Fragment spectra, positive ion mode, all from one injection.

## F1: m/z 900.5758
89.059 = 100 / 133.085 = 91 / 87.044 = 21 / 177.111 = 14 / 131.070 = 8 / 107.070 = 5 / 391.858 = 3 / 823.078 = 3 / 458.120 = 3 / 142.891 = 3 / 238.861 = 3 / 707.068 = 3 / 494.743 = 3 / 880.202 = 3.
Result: Ion formula probably C40H86NO20+. Confidence 0.51. Retention time: 4.8 min.
Peak formulas, by exact mass: 87.044: C4H7O2+ | 89.059: C4H9O2+ | 107.070: C4H11O3+ | 131.070: C6H11O3+ | 133.085: C6H13O3+ | 177.111: C8H17O4+

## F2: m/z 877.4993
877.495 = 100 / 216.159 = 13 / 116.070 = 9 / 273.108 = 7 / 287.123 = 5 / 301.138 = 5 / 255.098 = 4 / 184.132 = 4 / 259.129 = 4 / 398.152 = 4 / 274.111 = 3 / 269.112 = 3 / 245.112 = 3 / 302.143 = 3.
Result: Ion formula probably C38H78NaO20+. This ion alone may not settle the call. Retention time: 4.9 min.

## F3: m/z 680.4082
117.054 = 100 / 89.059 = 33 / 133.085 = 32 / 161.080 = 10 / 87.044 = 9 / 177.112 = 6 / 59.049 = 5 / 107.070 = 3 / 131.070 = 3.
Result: Tentatively COC(=O)COCCOCCOCCOCCOCCOCCOCCOCCOCCOCCOCCOCCOCCO (C29H58O16, [M+NH4]+). Confidence 0.69. Retention time: 4.9 min.
Structure candidates for C29H58O16 [M+NH4]+, most likely first: 69% COC(=O)COCCOCCOCCOCCOCCOCCOCCOCCOCCOCCOCCOCCOCCO | 3% O=C(O)CCOCCOCCOCCOCCOCCOCCOCCOCCOCCOCCOCCOCCOCCO | 28% something else
Peak formulas, by exact mass: 59.049: C3H7O+ | 87.044: C4H7O2+ | 89.059: C4H9O2+ | 117.054: C5H9O3+ | 133.085: C6H13O3+ | 161.080: C7H13O4+ | 177.112: C8H17O4+

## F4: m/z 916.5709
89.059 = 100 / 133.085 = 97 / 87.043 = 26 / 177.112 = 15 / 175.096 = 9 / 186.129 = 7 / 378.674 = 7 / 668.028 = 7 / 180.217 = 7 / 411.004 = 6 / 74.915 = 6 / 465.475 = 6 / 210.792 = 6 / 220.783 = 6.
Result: [M+NH4]+ of C40H82O21, probably OCCOCCOCCOCCOCCOCCOCCOCCOCCOCCOCCOCCOCCOCCOCCOCCOCCOCCOCCOCCO. Class: Organooxygen compounds. Confidence 0.75. Retention time: 4.9 min.
Structure candidates for C40H82O21 [M+NH4]+, most likely first: 75% OCCOCCOCCOCCOCCOCCOCCOCCOCCOCCOCCOCCOCCOCCOCCOCCOCCOCCOCCOCCO | 25% something else
Peak formulas, by exact mass: 87.043: C4H7O2+ | 89.059: C4H9O2+ | 133.085: C6H13O3+ | 175.096: C8H15O4+ | 177.112: C8H17O4+

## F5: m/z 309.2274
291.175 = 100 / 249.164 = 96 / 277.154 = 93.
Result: The ion is C15H33O6+. A better scan would help confirm this. Retention time: 5.0 min.

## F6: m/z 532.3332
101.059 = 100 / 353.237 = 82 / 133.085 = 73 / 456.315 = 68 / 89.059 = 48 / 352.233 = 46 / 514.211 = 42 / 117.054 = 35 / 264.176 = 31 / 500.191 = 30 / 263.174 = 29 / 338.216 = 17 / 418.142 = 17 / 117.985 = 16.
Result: Ion formula probably C23H50NO12+. Retention time: 5.0 min.

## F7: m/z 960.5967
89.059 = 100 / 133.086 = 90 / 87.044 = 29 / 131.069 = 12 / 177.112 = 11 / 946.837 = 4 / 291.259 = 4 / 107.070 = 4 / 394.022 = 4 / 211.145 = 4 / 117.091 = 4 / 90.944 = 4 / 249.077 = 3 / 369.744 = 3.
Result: [M+NH4]+ of C42H86O22, probably OCCOCCOCCOCCOCCOCCOCCOCCOCCOCCOCCOCCOCCOCCOCCOCCOCCOCCOCCOCCOCCO. Class: Organooxygen compounds. Confidence 0.75. Retention time: 5.0 min.
Structure candidates for C42H86O22 [M+NH4]+, most likely first: 75% OCCOCCOCCOCCOCCOCCOCCOCCOCCOCCOCCOCCOCCOCCOCCOCCOCCOCCOCCOCCOCCO | 25% something else
Peak formulas, by exact mass: 87.044: C4H7O2+ | 89.059: C4H9O2+ | 131.069: C6H11O3+ | 133.086: C6H13O3+ | 177.112: C8H17O4+

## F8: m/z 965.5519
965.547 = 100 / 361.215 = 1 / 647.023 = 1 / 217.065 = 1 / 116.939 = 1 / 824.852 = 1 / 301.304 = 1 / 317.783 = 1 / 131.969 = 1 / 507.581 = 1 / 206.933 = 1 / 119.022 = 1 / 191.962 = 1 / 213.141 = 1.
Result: The ion is C42H86NaO22+. This ion alone may not settle the call. Retention time: 5.0 min.

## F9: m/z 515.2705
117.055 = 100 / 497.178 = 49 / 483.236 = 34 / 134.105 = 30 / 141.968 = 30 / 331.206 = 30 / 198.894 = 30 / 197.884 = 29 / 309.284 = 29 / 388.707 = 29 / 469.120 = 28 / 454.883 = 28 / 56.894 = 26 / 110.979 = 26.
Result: Ion formula probably C22H43O13+. Retention time: 5.0 min.

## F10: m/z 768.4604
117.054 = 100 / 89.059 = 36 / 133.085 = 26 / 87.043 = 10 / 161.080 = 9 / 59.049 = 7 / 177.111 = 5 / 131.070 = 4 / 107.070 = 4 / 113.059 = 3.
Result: Tentatively COC(=O)COCCOCCOCCOCCOCCOCCOCCOCCOCCOCCOCCOCCOCCOCCOCCO (C33H66O18, [M+NH4]+). Class: Carboxylic acids and derivatives. Confidence 0.52. Retention time: 5.1 min.
Structure candidates for C33H66O18 [M+NH4]+, most likely first: 52% COC(=O)COCCOCCOCCOCCOCCOCCOCCOCCOCCOCCOCCOCCOCCOCCOCCO | 9% O=C(O)CCOCCOCCOCCOCCOCCOCCOCCOCCOCCOCCOCCOCCOCCOCCOCCO | 39% something else
Peak formulas, by exact mass: 59.049: C3H7O+ | 87.043: C4H7O2+ | 89.059: C4H9O2+ | 117.054: C5H9O3+ | 133.085: C6H13O3+ | 161.080: C7H13O4+ | 177.111: C8H17O4+

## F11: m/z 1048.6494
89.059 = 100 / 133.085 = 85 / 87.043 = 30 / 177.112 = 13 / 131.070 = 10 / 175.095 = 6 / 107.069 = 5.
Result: Tentatively OCCOCCOCCOCCOCCOCCOCCOCCOCCOCCOCCOCCOCCOCCOCCOCCOCCOCCOCCOCCOCCOCCOCCO (C46H94O24, [M+NH4]+). Confidence 0.67. Retention time: 5.1 min.
Structure candidates for C46H94O24 [M+NH4]+, most likely first: 67% OCCOCCOCCOCCOCCOCCOCCOCCOCCOCCOCCOCCOCCOCCOCCOCCOCCOCCOCCOCCOCCOCCOCCO | 33% something else
Peak formulas, by exact mass: 87.043: C4H7O2+ | 89.059: C4H9O2+ | 107.069: C4H11O3+ | 131.070: C6H11O3+ | 133.085: C6H13O3+ | 175.095: C8H15O4+ | 177.112: C8H17O4+

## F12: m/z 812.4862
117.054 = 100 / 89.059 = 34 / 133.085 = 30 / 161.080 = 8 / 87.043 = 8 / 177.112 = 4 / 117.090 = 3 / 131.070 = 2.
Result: Tentatively COC(=O)COCCOCCOCCOCCOCCOCCOCCOCCOCCOCCOCCOCCOCCOCCOCCOCCO (C35H70O19, [M+NH4]+). Confidence 0.64. Retention time: 5.2 min.
Structure candidates for C35H70O19 [M+NH4]+, most likely first: 64% COC(=O)COCCOCCOCCOCCOCCOCCOCCOCCOCCOCCOCCOCCOCCOCCOCCOCCO | 4% O=C(O)CCOCCOCCOCCOCCOCCOCCOCCOCCOCCOCCOCCOCCOCCOCCOCCOCCO | 32% something else
Peak formulas, by exact mass: 87.043: C4H7O2+ | 89.059: C4H9O2+ | 117.054: C5H9O3+ | 133.085: C6H13O3+ | 161.080: C7H13O4+ | 177.112: C8H17O4+

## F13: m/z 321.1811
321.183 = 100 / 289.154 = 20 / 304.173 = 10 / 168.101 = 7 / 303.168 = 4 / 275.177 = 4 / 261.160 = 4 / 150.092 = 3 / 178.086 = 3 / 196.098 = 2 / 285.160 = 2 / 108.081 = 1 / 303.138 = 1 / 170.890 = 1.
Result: Precursor loses H2O to 303.168, CH4O to 289.154. Small ions: 168.101 C9H14NO2+, 108.081 C7H10N+. Retention time: 5.2 min.

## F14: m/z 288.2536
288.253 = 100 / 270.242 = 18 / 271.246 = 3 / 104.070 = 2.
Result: Ion C16H34NO3+, likely [M+H]+ of C16H33NO3; structure open. Confidence 0.80. Retention time: 5.2 min.
Structure candidates for C16H33NO3 [M+H]+, most likely first: 14% carboxymethyl-(2-hydroxydodecyl)-dimethylazanium, CCCCCCCCCCC(O)C[N+](C)(C)CC(=O)[O-] | 6% 3-[2-hydroxydodecyl(methyl)amino]propanoic acid, CCCCCCCCCCC(O)CN(C)CCC(=O)O | 80% something else
Peak formulas, by exact mass: 104.070: C4H10NO2+ | 270.242: C16H32NO2+ (loss of H2O) | 288.253: C16H34NO3+ (precursor)

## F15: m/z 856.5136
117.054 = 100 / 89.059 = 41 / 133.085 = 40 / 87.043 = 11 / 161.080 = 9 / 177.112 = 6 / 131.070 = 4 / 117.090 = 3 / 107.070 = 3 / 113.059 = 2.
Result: Tentatively COC(=O)COCCOCCOCCOCCOCCOCCOCCOCCOCCOCCOCCOCCOCCOCCOCCOCCOCCO (C37H74O20, [M+NH4]+). Class: Carboxylic acids and derivatives. Confidence 0.52. Retention time: 5.3 min.
Structure candidates for C37H74O20 [M+NH4]+, most likely first: 52% COC(=O)COCCOCCOCCOCCOCCOCCOCCOCCOCCOCCOCCOCCOCCOCCOCCOCCOCCO | 7% O=C(O)CCOCCOCCOCCOCCOCCOCCOCCOCCOCCOCCOCCOCCOCCOCCOCCOCCOCCO | 41% something else
Peak formulas, by exact mass: 87.043: C4H7O2+ | 89.059: C4H9O2+ | 117.054: C5H9O3+ | 133.085: C6H13O3+ | 161.080: C7H13O4+ | 177.112: C8H17O4+

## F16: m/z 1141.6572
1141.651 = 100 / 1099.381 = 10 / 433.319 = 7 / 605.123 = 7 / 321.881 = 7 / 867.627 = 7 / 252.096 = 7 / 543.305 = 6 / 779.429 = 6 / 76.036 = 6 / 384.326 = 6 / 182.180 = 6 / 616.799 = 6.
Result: Ion formula probably C52H101O26+. This ion alone may not settle the call. Retention time: 5.3 min.

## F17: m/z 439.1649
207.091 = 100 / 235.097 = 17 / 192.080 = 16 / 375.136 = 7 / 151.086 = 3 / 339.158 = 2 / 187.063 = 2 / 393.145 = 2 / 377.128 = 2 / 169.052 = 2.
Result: [M+H]+ of C22H23ClN6O2; a weak lead is CC(O)CCc1nc(Cl)c(CO)n1Cc1ccc(-c2ccccc2-c2nn[nH]n2)cc1 or something close to it. Confidence 0.52. Retention time: 5.4 min.
Structure candidates for C22H23ClN6O2 [M+H]+, most likely first: 41% CC(O)CCc1nc(Cl)c(CO)n1Cc1ccc(-c2ccccc2-c2nn[nH]n2)cc1 | 6% CCCC(O)c1nc(Cl)c(CO)n1Cc1ccc(-c2ccccc2-c2nn[nH]n2)cc1 | 53% something else
Peak formulas, by exact mass: 192.080: C14H10N+ | 207.091: C14H11N2+ | 235.097: C14H11N4+

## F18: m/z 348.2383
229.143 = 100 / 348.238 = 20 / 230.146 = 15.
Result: Ion formula probably C17H34NO6+. Confidence 0.67. Retention time: 5.6 min.
Peak formulas, by exact mass: 229.143: C12H21O4+ | 348.238: C17H34NO6+ (precursor)

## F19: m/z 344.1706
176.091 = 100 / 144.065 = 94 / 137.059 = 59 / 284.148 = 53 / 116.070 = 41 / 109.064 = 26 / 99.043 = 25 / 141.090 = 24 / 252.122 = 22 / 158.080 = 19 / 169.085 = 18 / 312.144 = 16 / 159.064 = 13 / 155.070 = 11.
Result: Precursor loses CH4O to 312.144, C2H4O2 to 284.148, C8H13NO5 to 141.090. Candidate ion formulas, none certain: C16H26NO7+ (90% of fragment height). If C16H26NO7+: assigned ions: 312.144 C15H22NO6+, 284.148 C14H22NO5+, 252.122 C13H18NO4+, 176.091 C7H14NO4+, 169.085 C9H13O3+, 159.064 C7H11O4+, 158.080 C7H12NO3+, 155.070 C8H11O3+, 141.090 C8H13O2+, 137.059 C8H9O2+, 109.064 C7H9O+, 99.043 C5H7O2+. Retention time: 5.6 min.

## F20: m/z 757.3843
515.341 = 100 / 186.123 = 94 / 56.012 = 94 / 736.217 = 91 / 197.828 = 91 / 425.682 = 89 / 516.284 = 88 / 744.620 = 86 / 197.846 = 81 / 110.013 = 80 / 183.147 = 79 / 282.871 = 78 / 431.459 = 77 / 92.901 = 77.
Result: Ion formula probably C32H62NaO18+. This ion alone may not settle the call. Retention time: 5.7 min.

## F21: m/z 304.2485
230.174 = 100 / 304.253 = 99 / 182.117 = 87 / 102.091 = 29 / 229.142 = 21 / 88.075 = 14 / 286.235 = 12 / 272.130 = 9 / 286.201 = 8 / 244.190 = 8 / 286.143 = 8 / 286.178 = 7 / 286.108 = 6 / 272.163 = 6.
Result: Ion formula probably C16H34NO4+. Confidence 0.82. Retention time: 5.7 min.
Peak formulas, by exact mass: 88.075: C4H10NO+ | 102.091: C5H12NO+ | 230.174: C12H24NO3+ (loss of C4H10O) | 244.190: C13H26NO3+ (loss of C3H8O)

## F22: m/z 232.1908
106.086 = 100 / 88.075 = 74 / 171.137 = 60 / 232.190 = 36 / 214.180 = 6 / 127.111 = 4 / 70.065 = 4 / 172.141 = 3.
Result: [M+H]+ of C12H25NO3, probably N,N-bis(2-hydroxyethyl)octanamide, CCCCCCCC(=O)N(CCO)CCO. Class: Fatty Acyls. Confidence 0.78. Retention time: 5.7 min.
Structure candidates for C12H25NO3 [M+H]+, most likely first: 78% N,N-bis(2-hydroxyethyl)octanamide, CCCCCCCC(=O)N(CCO)CCO | 22% something else
Peak formulas, by exact mass: 88.075: C4H10NO+ | 106.086: C4H12NO2+ | 127.111: C8H15O+ | 171.137: C10H19O2+ (loss of C2H7NO) | 214.180: C12H24NO2+ (loss of H2O) | 232.190: C12H26NO3+ (precursor)

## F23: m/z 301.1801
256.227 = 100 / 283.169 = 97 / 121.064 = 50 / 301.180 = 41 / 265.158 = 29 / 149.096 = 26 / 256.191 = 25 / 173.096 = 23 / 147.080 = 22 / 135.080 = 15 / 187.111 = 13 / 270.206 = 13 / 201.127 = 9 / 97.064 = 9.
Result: Ion C19H25O3+, likely [M+H]+ of C19H24O3; structure open. Confidence 0.94. Retention time: 5.7 min.
Structure candidates for C19H24O3 [M+H]+, most likely first: 19% CC12C=CC(=O)C=C1CCC1C2C(O)CC2(C)C(=O)CCC12 | 7% Testolactone, CC12CCC3C(CCC4=CC(=O)C=CC43C)C1CCC(=O)O2 | 6% 14-Hydroxyandrosta-1,4-diene-3,17-dione, CC12C=CC(=O)C=C1CCC1C2CCC2(C)C(=O)CCC12O | 3% CC12C=CC(=O)C=C1CCC1C2CC(O)C2(C)C(=O)CCC12 | 65% something else
Peak formulas, by exact mass: 97.064: C6H9O+ | 121.064: C8H9O+ | 135.080: C9H11O+ | 147.080: C10H11O+ | 149.096: C10H13O+ | 173.096: C12H13O+ | 187.111: C13H15O+ | 201.127: C14H17O+ | 265.158: C19H21O+ (loss of 2 H2O) | 283.169: C19H23O2+ (loss of H2O) | 301.180: C19H25O3+ (precursor)

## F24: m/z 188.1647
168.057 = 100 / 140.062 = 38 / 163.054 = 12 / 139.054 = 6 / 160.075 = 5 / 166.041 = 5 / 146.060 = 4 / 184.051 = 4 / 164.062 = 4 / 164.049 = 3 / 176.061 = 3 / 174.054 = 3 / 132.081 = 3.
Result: The ion is C10H22NO2+. A better scan would help confirm this. Retention time: 5.8 min.

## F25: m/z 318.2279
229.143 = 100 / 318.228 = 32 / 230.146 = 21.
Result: Ion formula probably C16H32NO5+. This ion alone may not settle the call. Confidence 0.69. Retention time: 5.8 min.
Peak formulas, by exact mass: 229.143: C12H21O4+ (loss of C4H11NO) | 318.228: C16H32NO5+ (precursor)

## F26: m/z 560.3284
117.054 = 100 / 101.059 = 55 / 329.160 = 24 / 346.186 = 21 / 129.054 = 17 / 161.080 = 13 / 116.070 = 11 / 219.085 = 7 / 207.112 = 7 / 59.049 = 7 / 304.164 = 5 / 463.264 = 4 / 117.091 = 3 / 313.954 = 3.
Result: Ion C24H50NO13+, likely [M+NH4]+ of C24H46O13; structure open. A better scan would help confirm this. Confidence 0.92. Retention time: 5.8 min.
Structure candidates for C24H46O13 [M+NH4]+, most likely first: 9% CCOC(=O)CCOCCOCCOCCOCCOCCOCCOCCOCCOCC(=O)OC | 4% COC(=O)CCCOCCOCCOCCOCCOCCOCCOCCOCCOCC(=O)OC (in silico) | 3% COC(=O)COCCOCCOCCOCCOCCOCCOCCOCCOCCOCC(C)=O (in silico) | 84% something else
Peak formulas, by exact mass: 59.049: C3H7O+ | 101.059: C5H9O2+ | 117.054: C5H9O3+ | 129.054: C6H9O3+ | 161.080: C7H13O4+ | 219.085: C9H15O6+

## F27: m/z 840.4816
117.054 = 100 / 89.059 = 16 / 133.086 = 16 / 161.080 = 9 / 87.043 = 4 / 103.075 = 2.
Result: Small ions: 161.080 C7H13O4+, 133.086 C6H13O3+, 117.054 C5H9O3+, 89.059 C4H9O2+. Possible markers: 133.086 (polyethylene glycol unit), 89.059 (polyethylene glycol unit). Retention time: 5.8 min.

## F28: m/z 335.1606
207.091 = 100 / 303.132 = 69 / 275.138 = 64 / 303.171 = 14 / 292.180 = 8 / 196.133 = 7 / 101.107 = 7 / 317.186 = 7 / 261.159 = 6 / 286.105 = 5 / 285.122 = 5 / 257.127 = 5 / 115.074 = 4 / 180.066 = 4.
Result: Ion C17H23N2O5+, likely [M+H]+ of C17H22N2O5; structure open. Confidence 0.82. Retention time: 5.9 min.
Peak formulas, by exact mass: 101.107: C5H13N2+ | 115.074: C6H11O2+ | 180.066: C9H10NO3+ | 196.133: C11H18NO2+ | 207.091: C14H11N2+ | 257.127: C15H17N2O2+ (loss of C2H6O3) | 261.159: C15H21N2O2+ (loss of C2H2O3) | 275.138: C15H19N2O3+ (loss of C2H4O2) | 285.122: C16H17N2O3+ (loss of CH6O2) | 303.132: C16H19N2O4+ (loss of CH4O)

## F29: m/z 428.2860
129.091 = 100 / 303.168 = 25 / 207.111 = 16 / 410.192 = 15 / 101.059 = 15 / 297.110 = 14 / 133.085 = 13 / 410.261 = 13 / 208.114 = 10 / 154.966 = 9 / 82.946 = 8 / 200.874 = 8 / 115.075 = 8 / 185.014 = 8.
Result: Ion C19H42NO9+, likely [M+NH4]+ of C19H38O9; structure open. A better scan would help confirm this. Confidence 0.93. Retention time: 5.9 min.
Structure candidates for C19H38O9 [M+NH4]+, most likely first: 12% CCCCC(=O)OCCOCCOCCOCCOCCOCCOCCO | 88% something else
Peak formulas, by exact mass: 101.059: C5H9O2+ | 115.075: C6H11O2+ | 129.091: C7H13O2+ | 133.085: C6H13O3+

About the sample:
Source given for the study: environmental samples
MS platform: LTQ Orbitrap Elite
Method: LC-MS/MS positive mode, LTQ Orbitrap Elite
Site: Tijuana River
Latitude and longitude as deposited: 32.55 N, 117.08 W
Setting: river water (Tijuana River)
Material: seawater or river water
Extract: PPL solid-phase extraction
Title: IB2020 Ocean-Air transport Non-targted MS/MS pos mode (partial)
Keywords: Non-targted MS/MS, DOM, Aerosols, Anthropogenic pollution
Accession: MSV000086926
